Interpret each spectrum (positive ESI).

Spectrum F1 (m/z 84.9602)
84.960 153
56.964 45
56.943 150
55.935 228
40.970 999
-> Reads as inorganic or metal-containing ion. Estimated probability 0.80.

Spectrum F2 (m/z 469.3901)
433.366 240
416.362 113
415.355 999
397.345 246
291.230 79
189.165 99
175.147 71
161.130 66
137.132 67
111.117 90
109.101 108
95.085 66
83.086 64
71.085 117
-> Tentative composition C28H53O5+. Estimated probability 0.65.
Possible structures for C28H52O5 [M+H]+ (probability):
  0.07 CCCCCCCC(O)CCCCCCC(C(=O)O)C(O)CCC1(O)CCC2(CCCC2)C1
  0.04 CCCCCCCC(O)C=CC=C(CCCCC(CCC(=O)O)CCC(C)C)CC(O)CO (in silico)
  0.03 11-oxooctacosanedioic acid, O=C(O)CCCCCCCCCCCCCCCCC(=O)CCCCCCCCCC(=O)O
  0.86 not listed
Peak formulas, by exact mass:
  433.366 = C28H49O3+ (loss of 2 H2O)
  415.355 = C28H47O2+ (loss of 3 H2O)
  397.345 = C28H45O+ (loss of H8O4)
  175.147 = C13H19+
  137.132 = C10H17+
  111.117 = C8H15+
  109.101 = C8H13+
  95.085 = C7H11+
  83.086 = C6H11+
  71.085 = C5H11+

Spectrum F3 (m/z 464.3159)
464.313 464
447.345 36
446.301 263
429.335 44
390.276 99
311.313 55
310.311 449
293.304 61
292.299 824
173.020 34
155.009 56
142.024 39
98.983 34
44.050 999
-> Probably LPE O-18:2, C23H46NO6P, as [M+H]+. Estimated probability 0.80.
Peak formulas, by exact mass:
  464.313 = precursor
  446.301 = C23H45NO5P+ (loss of H2O)
  390.276 = C20H41NO4P+ (loss of C3H6O2)
  310.311 = C20H40NO+
  292.299 = C20H38N+
  155.009 = C3H8O5P+
  44.050 = C2H6N+

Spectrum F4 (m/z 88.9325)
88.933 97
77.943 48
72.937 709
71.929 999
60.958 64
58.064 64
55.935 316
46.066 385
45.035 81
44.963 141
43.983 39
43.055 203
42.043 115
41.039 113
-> Probably not a sample metabolite as such: iron adduct ion, FeHO2+. Estimated probability 0.97.

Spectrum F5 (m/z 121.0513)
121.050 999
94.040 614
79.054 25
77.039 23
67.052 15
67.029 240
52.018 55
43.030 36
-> Likely Purine, c1ncc2nc[nH]c2n1 (C5H4N4, [M+H]+). Estimated probability 0.86.
Possible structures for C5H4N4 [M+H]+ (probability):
  0.86 Purine, c1ncc2nc[nH]c2n1
  0.14 not listed
Peak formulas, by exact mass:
  121.050 = precursor
  94.040 = C4H4N3+ (loss of HCN)
  67.029 = C3H3N2+ (loss of C2H2N2)
  52.018 = C3H2N+ (loss of C2H3N3)

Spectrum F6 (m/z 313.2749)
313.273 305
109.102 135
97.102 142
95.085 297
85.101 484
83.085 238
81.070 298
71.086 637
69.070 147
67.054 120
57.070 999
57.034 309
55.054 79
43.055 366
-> Probably MG 16:0, C19H38O4, as [M+H-H2O]+. Estimated probability 0.83.
Peak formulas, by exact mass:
  313.273 = precursor
  109.102 = C8H13+
  97.102 = C7H13+
  95.085 = C7H11+
  85.101 = C6H13+
  83.085 = C6H11+
  81.070 = C6H9+
  71.086 = C5H11+
  69.070 = C5H9+
  67.054 = C5H7+
  57.070 = C4H9+
  57.034 = C3H5O+
  55.054 = C4H7+
  43.055 = C3H7+

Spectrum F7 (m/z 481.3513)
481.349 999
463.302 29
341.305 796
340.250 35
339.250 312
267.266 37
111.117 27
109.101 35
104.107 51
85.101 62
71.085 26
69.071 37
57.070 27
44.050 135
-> Tentative composition C28H49O6+. The call may need more than this one scan. Estimated probability 0.60.
Peak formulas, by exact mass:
  481.349 = precursor
  341.305 = C21H41O3+
  109.101 = C8H13+
  85.101 = C6H13+
  69.071 = C5H9+

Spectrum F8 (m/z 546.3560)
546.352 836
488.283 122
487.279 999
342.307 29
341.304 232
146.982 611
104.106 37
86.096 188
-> C26H54NNaO7P+; most likely C26H54NO7P as [M+Na]+. No structure assigned. Estimated probability 0.97.
Peak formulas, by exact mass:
  546.352 = precursor
  487.279 = C23H45NaO7P+ (loss of C3H9N)
  341.304 = C21H41O3+
  146.982 = C2H5NaO4P+
  86.096 = C5H12N+

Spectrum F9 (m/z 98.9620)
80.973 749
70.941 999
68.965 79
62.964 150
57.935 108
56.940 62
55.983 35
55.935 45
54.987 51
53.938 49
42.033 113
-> Reads as inorganic or metal-containing ion. Estimated probability 0.80.

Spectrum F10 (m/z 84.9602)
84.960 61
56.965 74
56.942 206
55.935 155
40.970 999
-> Reads as inorganic or metal-containing ion. Estimated probability 0.80.

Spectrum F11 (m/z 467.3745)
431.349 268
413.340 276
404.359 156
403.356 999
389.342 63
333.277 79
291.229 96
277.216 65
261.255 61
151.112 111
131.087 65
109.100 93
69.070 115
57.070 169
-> C28H51O5+; most likely C28H50O5 as [M+H]+. No structure assigned. Estimated probability 0.81.
Peak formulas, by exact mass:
  413.340 = C28H45O2+ (loss of 3 H2O)
  403.356 = C27H47O2+ (loss of CH2O2 + H2O)
  389.342 = C26H45O2+ (loss of C2H6O3)
  333.277 = C22H37O2+
  277.216 = C18H29O2+
  151.112 = C10H15O+
  109.100 = C8H13+
  69.070 = C5H9+
  57.070 = C4H9+

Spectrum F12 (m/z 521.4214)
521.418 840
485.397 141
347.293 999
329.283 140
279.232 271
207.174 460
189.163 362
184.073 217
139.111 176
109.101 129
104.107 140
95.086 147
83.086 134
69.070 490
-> Tentative composition C32H57O5+. Estimated probability 0.88.
Peak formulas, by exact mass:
  521.418 = precursor
  485.397 = C32H53O3+ (loss of 2 H2O)
  347.293 = C23H39O2+
  329.283 = C23H37O+
  279.232 = C18H31O2+
  207.174 = C14H23O+
  189.163 = C14H21+
  184.073 = C9H12O4+•
  139.111 = C9H15O+
  109.101 = C8H13+
  95.086 = C7H11+
  83.086 = C6H11+
  69.070 = C5H9+

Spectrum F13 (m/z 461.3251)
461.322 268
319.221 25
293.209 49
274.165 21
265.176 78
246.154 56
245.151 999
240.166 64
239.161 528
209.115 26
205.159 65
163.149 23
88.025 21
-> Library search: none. No formula scored well.

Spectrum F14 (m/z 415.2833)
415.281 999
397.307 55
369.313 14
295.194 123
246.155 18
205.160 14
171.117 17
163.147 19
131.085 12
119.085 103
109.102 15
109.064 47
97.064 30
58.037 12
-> Tentative composition C24H40NaO4+.

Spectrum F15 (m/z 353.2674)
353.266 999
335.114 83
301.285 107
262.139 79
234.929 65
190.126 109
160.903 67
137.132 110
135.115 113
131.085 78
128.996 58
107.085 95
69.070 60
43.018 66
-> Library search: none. No formula scored well. By mass alone: 131.085 C10H11+, 107.085 C8H11+, 69.070 C5H9+, 43.018 C2H3O+.

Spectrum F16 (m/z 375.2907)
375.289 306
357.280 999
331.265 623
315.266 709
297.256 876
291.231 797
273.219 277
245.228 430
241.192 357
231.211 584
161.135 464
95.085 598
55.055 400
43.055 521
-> Ion formula C24H39O3+; adduct and structure open.

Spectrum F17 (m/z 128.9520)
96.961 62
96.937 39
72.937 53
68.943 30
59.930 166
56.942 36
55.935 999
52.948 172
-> Reads as inorganic or metal-containing ion. Estimated probability 0.80.

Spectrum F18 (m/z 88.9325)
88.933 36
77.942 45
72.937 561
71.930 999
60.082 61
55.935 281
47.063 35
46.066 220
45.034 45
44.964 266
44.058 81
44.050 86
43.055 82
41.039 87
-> Reads as inorganic or metal-containing ion. Estimated probability 0.80.

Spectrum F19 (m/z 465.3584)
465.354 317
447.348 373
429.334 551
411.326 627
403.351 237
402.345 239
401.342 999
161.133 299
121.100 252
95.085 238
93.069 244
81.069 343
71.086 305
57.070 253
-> C28H49O5+; most likely C28H48O5 as [M+H]+. No structure assigned. Estimated probability 0.74.
Peak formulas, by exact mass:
  465.354 = precursor
  447.348 = C28H47O4+ (loss of H2O)
  429.334 = C28H45O3+ (loss of 2 H2O)
  411.326 = C28H43O2+ (loss of 3 H2O)
  401.342 = C27H45O2+ (loss of CH2O2 + H2O)
  161.133 = C12H17+
  121.100 = C9H13+
  95.085 = C7H11+
  93.069 = C7H9+
  81.069 = C6H9+
  71.086 = C5H11+
  57.070 = C4H9+

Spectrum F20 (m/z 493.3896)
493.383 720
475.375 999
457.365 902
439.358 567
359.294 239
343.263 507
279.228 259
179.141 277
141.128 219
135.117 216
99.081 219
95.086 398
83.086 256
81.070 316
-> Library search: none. No formula scored well. By mass alone: 95.086 C7H11+, 83.086 C6H11+, 81.070 C6H9+.

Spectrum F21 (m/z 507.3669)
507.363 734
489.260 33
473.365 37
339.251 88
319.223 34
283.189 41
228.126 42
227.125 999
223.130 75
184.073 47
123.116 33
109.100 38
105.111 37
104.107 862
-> Tentative composition C28H52NaO6+. The call may need more than this one scan. Estimated probability 0.53.
Peak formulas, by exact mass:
  507.363 = precursor
  339.251 = C18H36NaO4+
  283.189 = C16H27O4+
  227.125 = C10H20NaO4+
  223.130 = C11H20NaO3+

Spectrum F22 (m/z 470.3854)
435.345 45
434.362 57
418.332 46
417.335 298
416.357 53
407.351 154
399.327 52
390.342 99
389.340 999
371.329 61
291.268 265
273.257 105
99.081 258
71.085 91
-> Tentative composition C27H52NO5+. Estimated probability 0.77.
Peak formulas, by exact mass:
  435.345 = C27H47O4+ (loss of H2O + NH3)
  434.362 = C27H48NO3+ (loss of 2 H2O)
  418.332 = C26H44NO3+ (loss of CH8O2)
  417.335 = C27H45O3+ (loss of 2 H2O + NH3)
  407.351 = C26H47O3+ (loss of CH5NO2)
  399.327 = C27H43O2+ (loss of H9NO3)
  389.340 = C26H45O2+ (loss of CH7NO3)
  371.329 = C26H43O+ (loss of CH9NO4)
  291.268 = C20H35O+
  99.081 = C6H11O+
  71.085 = C5H11+

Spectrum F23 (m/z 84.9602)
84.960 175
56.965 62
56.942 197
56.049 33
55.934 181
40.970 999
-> Reads as inorganic or metal-containing ion. Estimated probability 0.80.

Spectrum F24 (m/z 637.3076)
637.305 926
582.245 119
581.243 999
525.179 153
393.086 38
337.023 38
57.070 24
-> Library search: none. Formula candidates: C29H49O15+ (74% of fragment height). If right, neutral C29H48O15, [M+H]+. If C29H49O15+: main product ions: 581.243 C25H41O15+, 525.179 C21H33O15+. Precursor loses C4H8 to 581.243.

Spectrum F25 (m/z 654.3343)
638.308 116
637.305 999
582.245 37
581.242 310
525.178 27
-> Tentative composition C33H54NO8P2+. The call may need more than this one scan. Estimated probability 0.60.
Possible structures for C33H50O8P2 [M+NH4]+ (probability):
  0.30 CC(C)(C)c1ccc(OP2(=O)OCC3(CO2)COP(=O)(Oc2ccc(C(C)(C)C)cc2C(C)(C)C)OC3)c(C(C)(C)C)c1
  0.70 not listed
Peak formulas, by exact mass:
  637.305 = C33H51O8P2+ (loss of NH3)
  581.242 = C29H43O8P2+ (loss of C4H11N)

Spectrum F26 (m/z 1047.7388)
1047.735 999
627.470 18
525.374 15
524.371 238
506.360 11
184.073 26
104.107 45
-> Ion formula C52H109N2O14P2+; adduct and structure open.

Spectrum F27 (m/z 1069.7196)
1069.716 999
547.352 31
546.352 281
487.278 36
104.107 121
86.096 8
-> Ion formula C52H108N2NaO14P2+; adduct and structure open.

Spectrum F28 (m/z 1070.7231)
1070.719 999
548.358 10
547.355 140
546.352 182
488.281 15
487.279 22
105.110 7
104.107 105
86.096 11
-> Ion formula C52H108N2NaO14P2+; adduct and structure open. What was isolated is the M+1 isotope of that ion.

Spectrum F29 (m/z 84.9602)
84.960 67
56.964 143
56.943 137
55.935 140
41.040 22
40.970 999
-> Reads as inorganic or metal-containing ion. Estimated probability 0.80.

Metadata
Organism or sample type: Homo sapiens
Mass spectrometer: 6545 Q-TOF LC/MS
Study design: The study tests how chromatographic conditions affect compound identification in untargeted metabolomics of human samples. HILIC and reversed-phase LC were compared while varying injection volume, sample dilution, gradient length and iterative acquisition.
Dose: 10 uL injection
Study: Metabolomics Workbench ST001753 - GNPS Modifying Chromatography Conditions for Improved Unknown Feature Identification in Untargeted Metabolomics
